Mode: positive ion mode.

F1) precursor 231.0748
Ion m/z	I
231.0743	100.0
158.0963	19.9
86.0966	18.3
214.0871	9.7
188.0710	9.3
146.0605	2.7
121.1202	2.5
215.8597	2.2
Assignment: Composition C10H12N2NaO3+; not identified further. Another ion of the same compound would help confirm this. Elutes at 5.2 min.

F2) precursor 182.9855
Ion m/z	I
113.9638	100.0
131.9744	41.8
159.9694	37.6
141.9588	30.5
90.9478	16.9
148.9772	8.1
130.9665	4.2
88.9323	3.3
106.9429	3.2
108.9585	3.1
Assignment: Likely inorganic or metal-containing ion. (p = 0.80). Elutes at 5.2 min.

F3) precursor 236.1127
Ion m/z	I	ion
159.0655	100.0	C7H11O4+ (loss of C2H7NO2)
146.0602	12.0
162.0547	5.5
218.0812	3.1
204.0764	2.8
117.0548	2.8
176.0819	2.5
Assignment: Tentatively triacetin, CC(=O)OCC(COC(C)=O)OC(C)=O (C9H14O6, [M+NH4]+). (p = 0.61). Elutes at 5.3 min.
Ranked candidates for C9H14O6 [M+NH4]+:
  triacetin, CC(=O)OCC(COC(C)=O)OC(C)=O (0.61)
  other (0.39)

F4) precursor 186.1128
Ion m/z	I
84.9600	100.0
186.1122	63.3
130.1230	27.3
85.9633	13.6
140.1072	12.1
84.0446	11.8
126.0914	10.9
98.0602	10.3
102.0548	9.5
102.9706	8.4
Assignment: Ion C9H16NO3+, likely [M+H]+ of C9H15NO3; structure open. Elutes at 5.3 min.

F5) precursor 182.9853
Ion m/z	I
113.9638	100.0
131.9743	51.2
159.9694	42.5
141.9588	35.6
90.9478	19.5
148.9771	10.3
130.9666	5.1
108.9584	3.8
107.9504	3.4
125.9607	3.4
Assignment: Likely inorganic or metal-containing ion. (p = 0.80). Elutes at 5.3 min.

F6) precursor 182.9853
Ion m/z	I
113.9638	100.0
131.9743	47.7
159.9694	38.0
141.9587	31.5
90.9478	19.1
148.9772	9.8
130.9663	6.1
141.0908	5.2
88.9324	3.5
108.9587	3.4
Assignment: Likely inorganic or metal-containing ion. (p = 0.80). Elutes at 5.4 min.

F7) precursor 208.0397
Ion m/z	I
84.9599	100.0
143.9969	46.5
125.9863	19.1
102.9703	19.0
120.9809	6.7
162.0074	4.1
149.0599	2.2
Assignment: Likely calcium adduct ion: CaC7H10N3O2+. (p = 0.80). Elutes at 5.5 min.

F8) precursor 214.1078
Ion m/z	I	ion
186.1124	100.0	C9H16NO3+ (loss of CO)
141.0005	44.4
130.0500	42.0	C5H8NO3+ (loss of C5H8O)
102.0551	38.5	C4H8NO2+
106.0730	38.3
130.1227	37.8	C7H16NO+ (loss of C3O3)
214.1075	32.9	precursor
105.0700	25.7	C8H9+
158.0450	23.5	C6H8NO4+ (loss of C4H8)
158.0274	22.1
Assignment: Ion C10H16NO4+, likely [M+H]+ of C10H15NO4; structure open. (p = 0.86). Elutes at 5.5 min.

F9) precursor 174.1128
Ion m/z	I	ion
86.0967	100.0	C5H12N+ (loss of C3H4O3)
132.1021	30.2	C6H14NO2+ (loss of C2H2O)
128.1072	23.1	C7H14NO+ (loss of CH2O2)
114.0914	2.8
174.1127	2.1	precursor
Assignment: [M+H]+ of C8H15NO3; a weak lead is N-acetyl-l-leucine, CC(=O)NC(CC(C)C)C(=O)O or something close to it. Likely class: Carboxylic acids and derivatives. (p = 0.57). Elutes at 5.6 min.
Ranked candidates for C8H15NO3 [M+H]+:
  N-acetyl-l-leucine, CC(=O)NC(CC(C)C)C(=O)O (0.57)
  N-Acetyl-allo-isoleucine, CCC(C)C(NC(C)=O)C(=O)O (0.06)
  other (0.37)

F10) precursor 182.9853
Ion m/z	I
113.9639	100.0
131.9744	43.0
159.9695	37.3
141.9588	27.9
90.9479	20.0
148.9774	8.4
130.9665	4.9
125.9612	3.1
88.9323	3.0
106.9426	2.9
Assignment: Likely inorganic or metal-containing ion. (p = 0.80). Elutes at 5.6 min.

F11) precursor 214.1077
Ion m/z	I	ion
186.1127	100.0	C9H16NO3+ (loss of CO)
141.0005	50.8
158.0276	40.1
130.0502	34.5	C5H8NO3+ (loss of C5H8O)
105.0701	34.3	C8H9+
102.0551	30.6	C4H8NO2+
146.0453	30.3	C5H8NO4+ (loss of C5H8)
158.0448	28.5	C6H8NO4+ (loss of C4H8)
130.1231	26.9	C7H16NO+ (loss of C3O3)
106.0734	25.8
Assignment: Ion C10H16NO4+, likely [M+H]+ of C10H15NO4; structure open. (p = 0.85). Elutes at 5.6 min.

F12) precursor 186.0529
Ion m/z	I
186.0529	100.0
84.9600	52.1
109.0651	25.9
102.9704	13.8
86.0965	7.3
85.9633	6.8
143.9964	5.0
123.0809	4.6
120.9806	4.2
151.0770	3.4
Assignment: Composition C9H9NNaO2+; not identified further. Another ion of the same compound would help confirm this. Elutes at 5.6 min.

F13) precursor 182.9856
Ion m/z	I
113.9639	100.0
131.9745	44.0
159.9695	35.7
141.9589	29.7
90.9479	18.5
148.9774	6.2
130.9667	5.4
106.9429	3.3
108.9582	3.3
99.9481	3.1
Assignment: Likely inorganic or metal-containing ion. (p = 0.80). Elutes at 5.7 min.

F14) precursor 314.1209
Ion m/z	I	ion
314.1205	100.0	precursor
282.0953	58.6	C11H17NNaO6+ (loss of CH4O)
197.0927	25.5
127.0871	19.8
296.1114	9.1	C12H19NNaO6+ (loss of H2O)
86.0969	8.1	C5H12N+
155.0822	6.8
99.9054	4.5
248.0924	4.3
92.0261	4.3
Assignment: Ion formula probably C12H21NNaO7+. Another ion of the same compound would help confirm this. (p = 0.88). Elutes at 5.7 min.

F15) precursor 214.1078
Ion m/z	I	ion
186.1126	100.0	C9H16NO3+ (loss of CO)
130.0500	52.3	C5H8NO3+ (loss of C5H8O)
102.0552	44.1	C4H8NO2+
130.1227	35.5	C7H16NO+ (loss of C3O3)
146.0451	28.8	C5H8NO4+ (loss of C5H8)
158.1179	24.6	C8H16NO2+ (loss of C2O2)
158.0450	22.8	C6H8NO4+ (loss of C4H8)
214.1078	20.4	precursor
126.0916	19.7	C7H12NO+ (loss of C3H4O3)
144.0655	16.8	C6H10NO3+ (loss of C4H6O)
Assignment: Ion C10H16NO4+, likely [M+H]+ of C10H15NO4; structure open. (p = 0.89). Elutes at 5.7 min.

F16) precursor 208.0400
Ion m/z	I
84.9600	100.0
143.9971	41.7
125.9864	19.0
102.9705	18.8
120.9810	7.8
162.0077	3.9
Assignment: Likely calcium adduct ion: CaC7H10N3O2+. (p = 0.80). Elutes at 5.7 min.

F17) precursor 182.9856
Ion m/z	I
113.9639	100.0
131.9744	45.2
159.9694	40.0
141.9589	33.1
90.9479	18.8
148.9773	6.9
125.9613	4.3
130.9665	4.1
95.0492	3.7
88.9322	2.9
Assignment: Likely inorganic or metal-containing ion. (p = 0.80). Elutes at 5.8 min.

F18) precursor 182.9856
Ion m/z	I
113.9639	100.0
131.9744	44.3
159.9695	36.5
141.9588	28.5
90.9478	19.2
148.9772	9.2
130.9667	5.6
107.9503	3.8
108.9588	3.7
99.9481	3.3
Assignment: Likely inorganic or metal-containing ion. (p = 0.80). Elutes at 5.8 min.

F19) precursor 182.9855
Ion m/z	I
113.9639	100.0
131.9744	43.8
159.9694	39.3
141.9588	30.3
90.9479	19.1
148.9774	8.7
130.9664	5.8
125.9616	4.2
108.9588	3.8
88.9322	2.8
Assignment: Likely inorganic or metal-containing ion. (p = 0.80). Elutes at 5.9 min.

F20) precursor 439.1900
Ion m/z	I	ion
242.1026	100.0	C11H16NO5+
81.0338	80.7	C5H5O+
196.0973	64.7	C10H14NO3+
229.0714	32.7	C10H13O6+
112.1124	26.4	C7H14N+
97.0284	19.5	C5H5O2+
404.1556	18.6	C17H26NO10+ (loss of H2O + NH3)
247.0811	17.1	C10H15O7+
386.1456	15.6	C17H24NO9+ (loss of 2 H2O + NH3)
422.1660	6.9	C17H28NO11+ (loss of NH3)
Assignment: Ion C17H31N2O11+, likely [M+NH4]+ of C17H27NO11; structure open. (p = 0.71). Elutes at 6.0 min.

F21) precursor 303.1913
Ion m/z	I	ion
144.1021	100.0	C7H14NO2+
84.0811	14.3	C5H10N+
303.1902	6.7	precursor
159.0584	2.9
Assignment: Ion formula probably C14H27N2O5+. Likely class: Carboxylic acids and derivatives. (p = 0.62). Elutes at 6.0 min.
Ranked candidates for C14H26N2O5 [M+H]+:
  CCOC(=O)C(C)CC(NC(=O)C(O)CC(C)C)C(N)=O (0.11)
  other (0.89)

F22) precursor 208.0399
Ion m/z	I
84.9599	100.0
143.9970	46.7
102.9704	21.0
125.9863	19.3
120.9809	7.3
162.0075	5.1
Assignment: Likely calcium adduct ion: CaC7H10N3O2+. (p = 0.80). Elutes at 6.0 min.

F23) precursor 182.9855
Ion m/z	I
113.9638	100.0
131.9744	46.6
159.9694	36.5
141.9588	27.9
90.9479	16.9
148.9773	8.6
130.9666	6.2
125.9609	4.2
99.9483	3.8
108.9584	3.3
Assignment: Likely inorganic or metal-containing ion. (p = 0.80). Elutes at 6.0 min.

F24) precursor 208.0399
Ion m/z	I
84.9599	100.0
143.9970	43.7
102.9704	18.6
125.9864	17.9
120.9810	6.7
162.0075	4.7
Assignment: Likely calcium adduct ion: CaC7H10N3O2+. (p = 0.80). Elutes at 6.1 min.

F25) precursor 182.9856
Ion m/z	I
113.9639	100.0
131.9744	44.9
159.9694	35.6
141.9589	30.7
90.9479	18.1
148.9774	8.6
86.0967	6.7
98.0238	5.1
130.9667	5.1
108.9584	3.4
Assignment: Likely inorganic or metal-containing ion. (p = 0.80). Elutes at 6.1 min.

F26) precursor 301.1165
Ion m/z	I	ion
283.1077	100.0	C16H15N2O3+ (loss of H2O)
301.1171	38.2	precursor
269.0924	25.8	C15H13N2O3+ (loss of CH4O)
211.0876	16.9	C13H11N2O+ (loss of C3H6O3)
239.0815	15.8	C14H11N2O2+ (loss of C2H6O2)
235.0865	7.4	C15H11N2O+ (loss of CH6O3)
185.0712	3.5
116.0708	2.7
265.0966	2.6
247.0880	2.4
Assignment: Tentatively 3,4,5-trihydroxy-1-(9H-pyrido[3,4-b]indol-1-yl)pentan-1-one, O=C(CC(O)C(O)CO)c1nccc2c1[nH]c1ccccc12 (C16H16N2O4, [M+H]+). (p = 0.62). Elutes at 6.1 min.
Ranked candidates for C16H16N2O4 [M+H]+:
  3,4,5-trihydroxy-1-(9H-pyrido[3,4-b]indol-1-yl)pentan-1-one, O=C(CC(O)C(O)CO)c1nccc2c1[nH]c1ccccc12 (0.62)
  3,4,5-trihydroxy-2-(9H-pyrido[3,4-b]indol-1-yl)pentanal, O=CC(c1nccc2c1[nH]c1ccccc12)C(O)C(O)CO (0.03)
  other (0.35)

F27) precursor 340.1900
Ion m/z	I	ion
181.0974	100.0	C9H13N2O2+
86.0967	87.5	C5H12N+
132.1021	73.3	C6H14NO2+
209.0925	65.8	C10H13N2O3+
84.0447	21.0	C4H6NO+
229.1552	9.5	C11H21N2O3+
184.0773	6.3	C12H10NO+
304.1180	4.9
91.0543	3.7
244.0978	3.3
Assignment: Ion C16H26N3O5+, likely [M+H]+ of C16H25N3O5; structure open. (p = 0.74). Elutes at 6.2 min.
Ranked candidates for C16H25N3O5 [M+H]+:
  CC(C)CC(NC(=O)C1CCCN1C(=O)C1CCC(=O)N1)C(=O)O (in silico) (0.08)
  CCC(C)C(NC(=O)C1CCCN1C(=O)C1CCC(=O)N1)C(=O)O (in silico) (0.06)
  other (0.86)

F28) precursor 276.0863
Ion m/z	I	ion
248.0919	100.0	C13H14NO4+ (loss of CO)
230.0820	68.7	C13H12NO3+ (loss of CH2O2)
276.0863	50.3	precursor
84.0446	32.0	C4H6NO+
165.0550	30.3	C9H9O3+
123.0441	29.4	C7H7O2+
121.0647	25.4	C8H9O+
202.0860	24.9	C12H12NO2+ (loss of C2H2O3)
147.0442	22.9	C9H7O2+
212.0710	21.3	C13H10NO2+ (loss of CH2O2 + H2O)
Assignment: Ion formula probably C14H14NO5+. A better scan would help confirm this. (p = 0.75). Elutes at 6.2 min.

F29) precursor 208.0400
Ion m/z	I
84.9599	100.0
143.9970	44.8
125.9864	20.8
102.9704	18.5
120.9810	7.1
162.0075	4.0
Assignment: Likely calcium adduct ion: CaC7H10N3O2+. (p = 0.80). Elutes at 6.2 min.

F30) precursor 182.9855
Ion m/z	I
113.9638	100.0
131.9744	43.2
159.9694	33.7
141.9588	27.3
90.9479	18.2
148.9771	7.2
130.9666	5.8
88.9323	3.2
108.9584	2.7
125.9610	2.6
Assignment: Likely inorganic or metal-containing ion. (p = 0.80). Elutes at 6.2 min.

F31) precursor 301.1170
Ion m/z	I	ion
283.1075	100.0	C16H15N2O3+ (loss of H2O)
301.1181	36.6	precursor
269.0919	19.3	C15H13N2O3+ (loss of CH4O)
211.0867	14.9	C13H11N2O+ (loss of C3H6O3)
239.0818	14.4	C14H11N2O2+ (loss of C2H6O2)
142.1227	14.2
116.0707	7.6	C5H10NO2+
235.0868	4.8	C15H11N2O+ (loss of CH6O3)
247.0863	2.9
265.0981	2.9
Assignment: Tentatively 3,4,5-trihydroxy-1-(9H-pyrido[3,4-b]indol-1-yl)pentan-1-one, O=C(CC(O)C(O)CO)c1nccc2c1[nH]c1ccccc12 (C16H16N2O4, [M+H]+). (p = 0.61). Elutes at 6.2 min.
Ranked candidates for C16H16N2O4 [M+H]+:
  3,4,5-trihydroxy-1-(9H-pyrido[3,4-b]indol-1-yl)pentan-1-one, O=C(CC(O)C(O)CO)c1nccc2c1[nH]c1ccccc12 (0.61)
  3,4,5-trihydroxy-2-(9H-pyrido[3,4-b]indol-1-yl)pentanal, O=CC(c1nccc2c1[nH]c1ccccc12)C(O)C(O)CO (0.03)
  other (0.36)

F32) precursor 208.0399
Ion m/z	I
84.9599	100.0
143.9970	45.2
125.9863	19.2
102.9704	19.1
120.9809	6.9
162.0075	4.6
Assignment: Likely calcium adduct ion: CaC7H10N3O2+. (p = 0.80). Elutes at 6.3 min.

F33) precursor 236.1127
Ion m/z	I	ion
159.0656	100.0	C7H11O4+ (loss of C2H7NO2)
122.0967	10.0
117.0547	2.9
120.0811	2.4
Assignment: Likely triacetin, CC(=O)OCC(COC(C)=O)OC(C)=O or a close isomer (C9H14O6, [M+NH4]+). (p = 0.85). Elutes at 6.4 min.
Ranked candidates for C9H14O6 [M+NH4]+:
  triacetin, CC(=O)OCC(COC(C)=O)OC(C)=O (0.45)
  other (0.55)

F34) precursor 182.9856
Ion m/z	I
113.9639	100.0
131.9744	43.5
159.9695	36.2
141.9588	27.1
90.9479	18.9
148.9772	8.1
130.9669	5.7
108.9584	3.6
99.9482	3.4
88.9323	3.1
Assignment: Likely inorganic or metal-containing ion. (p = 0.80). Elutes at 6.4 min.

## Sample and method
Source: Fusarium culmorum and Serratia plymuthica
Mass spectrometer: Q-Exactive
Preparation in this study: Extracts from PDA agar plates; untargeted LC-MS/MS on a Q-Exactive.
Sample: treatment: co-culture interaction zone; medium: PDA agar
Data set: Fusarium - Serratia Interaction
